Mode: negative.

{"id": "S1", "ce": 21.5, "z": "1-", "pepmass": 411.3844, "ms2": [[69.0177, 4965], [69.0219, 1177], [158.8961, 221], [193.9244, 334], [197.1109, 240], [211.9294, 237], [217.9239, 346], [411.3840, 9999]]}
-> Best ion formula, uncertain: C26H51O3-. This scan alone may not settle the call. Observed at 15.8 min.

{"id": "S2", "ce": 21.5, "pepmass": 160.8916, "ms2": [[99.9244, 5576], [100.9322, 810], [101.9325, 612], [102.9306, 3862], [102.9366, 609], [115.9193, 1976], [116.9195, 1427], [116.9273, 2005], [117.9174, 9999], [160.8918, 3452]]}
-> Reads as inorganic or metal-containing ion. The spectrum may be mixed. Observed at 15.9 min.

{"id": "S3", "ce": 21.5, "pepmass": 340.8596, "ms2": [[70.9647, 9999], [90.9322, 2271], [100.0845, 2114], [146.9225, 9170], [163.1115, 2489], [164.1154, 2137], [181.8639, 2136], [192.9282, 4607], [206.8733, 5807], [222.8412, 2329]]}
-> Reads as inorganic or metal-containing ion. The spectrum may be mixed. Observed at 16.0 min.

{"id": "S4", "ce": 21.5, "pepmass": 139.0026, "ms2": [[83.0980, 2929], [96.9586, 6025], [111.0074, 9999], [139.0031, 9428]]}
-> Reads as inorganic or metal-containing ion. This scan alone may not settle the call. Observed at 16.5 min.

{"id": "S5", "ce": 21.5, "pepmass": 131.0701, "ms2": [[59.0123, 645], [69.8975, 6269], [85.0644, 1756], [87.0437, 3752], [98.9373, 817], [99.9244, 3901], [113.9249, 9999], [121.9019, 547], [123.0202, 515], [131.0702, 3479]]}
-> Formula: undetermined. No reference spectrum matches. The spectrum may be mixed. Observed at 16.9 min.

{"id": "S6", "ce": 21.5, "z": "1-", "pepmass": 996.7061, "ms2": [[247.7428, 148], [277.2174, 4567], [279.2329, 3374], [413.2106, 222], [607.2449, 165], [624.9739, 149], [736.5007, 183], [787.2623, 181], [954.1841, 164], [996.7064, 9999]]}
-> Best ion formula, uncertain: C59H99NO9P-. Observed at 18.8 min.

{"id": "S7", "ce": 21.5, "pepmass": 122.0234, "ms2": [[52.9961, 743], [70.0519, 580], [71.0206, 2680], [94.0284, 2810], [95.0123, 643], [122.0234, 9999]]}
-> Neutral losses: HCN to 95.0123, CO to 94.0284. Formula: undetermined. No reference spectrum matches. Observed at 19.3 min.

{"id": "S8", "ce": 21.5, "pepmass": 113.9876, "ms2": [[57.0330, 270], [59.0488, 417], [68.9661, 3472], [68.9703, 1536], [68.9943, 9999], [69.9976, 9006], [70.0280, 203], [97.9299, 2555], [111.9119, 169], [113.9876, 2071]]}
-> Neutral losses: CO2 to 69.9976, CH3NO to 68.9661. Formula: undetermined. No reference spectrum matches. The spectrum may be mixed. Observed at 20.6 min.

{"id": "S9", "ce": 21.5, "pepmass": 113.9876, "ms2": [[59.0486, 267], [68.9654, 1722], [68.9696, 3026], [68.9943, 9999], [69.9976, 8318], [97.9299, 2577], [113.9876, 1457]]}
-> Neutral losses: CO2 to 69.9976. Formula: undetermined. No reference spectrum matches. The spectrum may be mixed. Observed at 21.2 min.

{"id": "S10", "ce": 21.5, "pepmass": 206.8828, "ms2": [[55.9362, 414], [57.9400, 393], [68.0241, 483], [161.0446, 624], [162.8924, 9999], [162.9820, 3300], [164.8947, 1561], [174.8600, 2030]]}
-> Reads as inorganic or metal-containing ion. The spectrum may be mixed. Observed at 22.5 min.

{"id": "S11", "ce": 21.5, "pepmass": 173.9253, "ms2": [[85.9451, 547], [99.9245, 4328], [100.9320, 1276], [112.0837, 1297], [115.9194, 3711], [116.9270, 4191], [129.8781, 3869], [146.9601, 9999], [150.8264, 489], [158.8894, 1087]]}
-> Reads as inorganic or metal-containing ion. Observed at 23.3 min.

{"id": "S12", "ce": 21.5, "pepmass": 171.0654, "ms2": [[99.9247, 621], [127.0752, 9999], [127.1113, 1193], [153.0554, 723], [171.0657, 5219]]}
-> Neutral losses: CO2 to 127.0752. Best ion formula, uncertain: C8H11O4-. Observed at 23.9 min.

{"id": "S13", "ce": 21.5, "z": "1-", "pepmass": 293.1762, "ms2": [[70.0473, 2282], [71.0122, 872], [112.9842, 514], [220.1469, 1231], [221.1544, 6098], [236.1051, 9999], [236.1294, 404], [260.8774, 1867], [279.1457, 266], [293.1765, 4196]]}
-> Best ion formula, uncertain: C17H25O4-. This spectrum alone may not be enough to confirm it. Observed at 24.4 min.

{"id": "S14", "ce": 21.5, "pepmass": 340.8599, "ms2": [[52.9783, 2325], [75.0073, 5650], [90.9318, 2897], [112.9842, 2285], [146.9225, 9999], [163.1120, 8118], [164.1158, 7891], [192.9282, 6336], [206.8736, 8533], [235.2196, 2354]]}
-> Reads as inorganic or metal-containing ion. The spectrum may be mixed. Observed at 25.4 min.

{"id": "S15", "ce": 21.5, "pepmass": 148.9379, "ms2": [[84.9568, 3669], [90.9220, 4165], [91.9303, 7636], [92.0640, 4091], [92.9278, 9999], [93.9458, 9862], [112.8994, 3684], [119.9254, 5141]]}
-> Reads as inorganic or metal-containing ion. The spectrum may be mixed. Observed at 25.6 min.

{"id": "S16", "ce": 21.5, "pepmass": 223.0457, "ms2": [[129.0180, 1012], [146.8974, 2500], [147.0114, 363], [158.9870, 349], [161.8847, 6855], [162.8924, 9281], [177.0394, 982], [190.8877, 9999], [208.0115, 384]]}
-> Reads as inorganic or metal-containing ion. The spectrum may be mixed. Observed at 26.3 min.

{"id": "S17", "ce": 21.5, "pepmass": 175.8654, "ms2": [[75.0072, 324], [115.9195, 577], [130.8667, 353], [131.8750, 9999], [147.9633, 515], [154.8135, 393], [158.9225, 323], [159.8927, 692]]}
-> Reads as inorganic or metal-containing ion. Observed at 26.5 min.

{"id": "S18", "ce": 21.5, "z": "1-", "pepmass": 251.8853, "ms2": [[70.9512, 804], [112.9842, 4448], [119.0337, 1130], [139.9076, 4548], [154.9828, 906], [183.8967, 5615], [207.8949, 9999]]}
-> Reads as inorganic or metal-containing ion. Observed at 27.1 min.

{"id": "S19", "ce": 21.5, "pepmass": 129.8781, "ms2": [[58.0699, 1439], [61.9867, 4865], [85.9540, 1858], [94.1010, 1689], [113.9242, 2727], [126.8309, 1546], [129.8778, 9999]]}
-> Reads as inorganic or metal-containing ion. Observed at 27.1 min.

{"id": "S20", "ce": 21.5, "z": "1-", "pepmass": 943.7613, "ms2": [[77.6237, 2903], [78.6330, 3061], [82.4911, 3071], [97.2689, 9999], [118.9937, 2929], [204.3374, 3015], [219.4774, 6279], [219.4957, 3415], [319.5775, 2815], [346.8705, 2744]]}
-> Best ion formula, uncertain: C58H103O9-. This scan alone may not settle the call. Some main peaks are unassigned, so the spectrum may be mixed. Observed at 27.8 min.

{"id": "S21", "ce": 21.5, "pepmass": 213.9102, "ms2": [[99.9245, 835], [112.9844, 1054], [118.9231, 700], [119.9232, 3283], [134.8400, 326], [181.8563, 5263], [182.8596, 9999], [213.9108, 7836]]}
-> Reads as inorganic or metal-containing ion. Observed at 28.7 min.

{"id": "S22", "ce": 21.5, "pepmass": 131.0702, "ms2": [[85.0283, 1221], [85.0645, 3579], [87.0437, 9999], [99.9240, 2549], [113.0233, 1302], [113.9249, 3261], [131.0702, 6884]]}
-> Neutral losses: CH2O2 to 85.0645. Formula: undetermined. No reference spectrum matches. The spectrum may be mixed. Observed at 29.7 min.

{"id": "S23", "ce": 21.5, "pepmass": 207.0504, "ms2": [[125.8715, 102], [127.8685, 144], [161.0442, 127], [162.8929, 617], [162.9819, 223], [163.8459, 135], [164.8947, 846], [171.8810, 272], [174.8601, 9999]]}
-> Reads as inorganic or metal-containing ion. The spectrum may be mixed. Observed at 29.9 min.

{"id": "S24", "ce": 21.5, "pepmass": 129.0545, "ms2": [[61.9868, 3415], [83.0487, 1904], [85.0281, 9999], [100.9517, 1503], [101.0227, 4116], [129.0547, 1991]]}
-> Neutral losses: C2H4 to 101.0227. Formula: undetermined. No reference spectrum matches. The spectrum may be mixed. Observed at 30.0 min.

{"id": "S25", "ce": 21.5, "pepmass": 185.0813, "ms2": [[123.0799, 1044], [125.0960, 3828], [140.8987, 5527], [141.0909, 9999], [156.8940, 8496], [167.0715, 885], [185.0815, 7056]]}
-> Neutral losses: CO2 to 141.0909. Formula: undetermined. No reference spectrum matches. Observed at 30.3 min.

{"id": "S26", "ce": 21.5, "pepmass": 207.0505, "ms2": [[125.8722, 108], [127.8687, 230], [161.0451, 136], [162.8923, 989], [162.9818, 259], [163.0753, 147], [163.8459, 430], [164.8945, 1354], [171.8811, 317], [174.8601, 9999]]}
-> Reads as inorganic or metal-containing ion. The spectrum may be mixed. Observed at 30.5 min.

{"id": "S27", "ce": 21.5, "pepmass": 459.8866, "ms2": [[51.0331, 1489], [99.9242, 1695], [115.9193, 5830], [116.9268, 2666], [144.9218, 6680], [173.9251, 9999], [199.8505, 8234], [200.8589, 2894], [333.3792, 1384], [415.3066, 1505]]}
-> Reads as inorganic or metal-containing ion. Observed at 30.7 min.

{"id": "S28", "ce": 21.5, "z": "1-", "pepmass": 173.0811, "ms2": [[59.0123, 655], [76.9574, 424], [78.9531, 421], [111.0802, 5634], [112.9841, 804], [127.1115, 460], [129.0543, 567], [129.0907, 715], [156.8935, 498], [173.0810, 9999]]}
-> Neutral losses: CO2 to 129.0907. Formula: undetermined. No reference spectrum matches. Observed at 33.8 min.

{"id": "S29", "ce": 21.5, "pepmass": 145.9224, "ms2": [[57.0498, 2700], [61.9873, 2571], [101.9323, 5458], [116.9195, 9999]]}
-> Reads as inorganic or metal-containing ion. Observed at 35.2 min.

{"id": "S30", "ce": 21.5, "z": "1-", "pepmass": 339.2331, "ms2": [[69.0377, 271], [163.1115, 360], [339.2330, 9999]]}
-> Likely 2,2`-Methylenebis(6-tert-butyl-p-cresol), Cc1cc(Cc2cc(C)cc(C(C)(C)C)c2O)c(O)c(C(C)(C)C)c1 (C23H32O2, [M-H]-). Observed at 35.9 min.

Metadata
Source: Solanum lycopersicum
Acquired on: Thermo Q Exactive Plus Orbitrap
Study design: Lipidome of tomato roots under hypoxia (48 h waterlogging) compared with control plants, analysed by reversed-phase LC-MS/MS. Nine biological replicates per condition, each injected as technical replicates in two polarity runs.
Treatment: hypoxia (48 h waterlogging)
Strain: Moneymaker
Extract: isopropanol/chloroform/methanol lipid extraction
Method: C30 reversed phase, negative mode
Material: roots
Project: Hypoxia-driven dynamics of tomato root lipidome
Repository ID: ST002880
